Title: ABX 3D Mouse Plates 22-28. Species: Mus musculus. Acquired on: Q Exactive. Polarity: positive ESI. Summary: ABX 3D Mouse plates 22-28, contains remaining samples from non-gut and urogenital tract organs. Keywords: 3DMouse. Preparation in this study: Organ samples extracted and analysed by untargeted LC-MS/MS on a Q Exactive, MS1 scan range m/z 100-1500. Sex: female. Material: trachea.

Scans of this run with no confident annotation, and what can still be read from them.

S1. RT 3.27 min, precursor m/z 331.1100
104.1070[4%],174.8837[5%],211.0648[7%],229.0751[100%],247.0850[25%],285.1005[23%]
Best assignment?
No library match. Candidate ion formulas, none certain: C17H16FN2O4+, score 0.35.

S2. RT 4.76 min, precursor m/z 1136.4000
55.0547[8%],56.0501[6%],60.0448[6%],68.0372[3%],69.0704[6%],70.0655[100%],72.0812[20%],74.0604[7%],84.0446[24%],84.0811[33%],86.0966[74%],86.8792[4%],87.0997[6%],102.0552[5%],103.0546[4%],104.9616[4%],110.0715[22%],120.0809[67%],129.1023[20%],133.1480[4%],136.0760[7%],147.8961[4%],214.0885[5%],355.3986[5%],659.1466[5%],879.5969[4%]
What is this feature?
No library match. No formula scored well. Fragments with one fitting formula: 136.0760 C8H10NO+, 129.1023 C6H13N2O+, 120.0809 C8H10N+, 110.0715 C5H8N3+, 86.0966 C5H12N+, 84.0811 C5H10N+, 84.0446 C4H6NO+, 74.0604 C3H8NO+, 72.0812 C4H10N+, 70.0655 C4H8N+, 69.0704 C5H9+, 60.0448 C2H6NO+, 56.0501 C3H6N+, 55.0547 C4H7+. Commonly read as 120.0809 (phenylalanine immonium), 110.0715 (histidine immonium), 86.0966 (leucine or isoleucine immonium), though other structures fit.

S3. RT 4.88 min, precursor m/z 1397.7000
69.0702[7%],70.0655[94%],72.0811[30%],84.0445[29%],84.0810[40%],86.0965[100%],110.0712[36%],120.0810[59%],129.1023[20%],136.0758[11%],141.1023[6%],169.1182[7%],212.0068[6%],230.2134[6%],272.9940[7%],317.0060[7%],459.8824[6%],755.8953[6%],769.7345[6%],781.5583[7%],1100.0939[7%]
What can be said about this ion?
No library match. No formula scored well. Fragments with one fitting formula: 141.1023 C7H13N2O+, 136.0758 C8H10NO+, 129.1023 C6H13N2O+, 120.0810 C8H10N+, 110.0712 C5H8N3+, 86.0965 C5H12N+, 84.0810 C5H10N+, 84.0445 C4H6NO+, 72.0811 C4H10N+, 70.0655 C4H8N+, 69.0702 C5H9+. Commonly read as 120.0810 (phenylalanine immonium), 110.0712 (histidine immonium), 86.0965 (leucine or isoleucine immonium), though other structures fit.
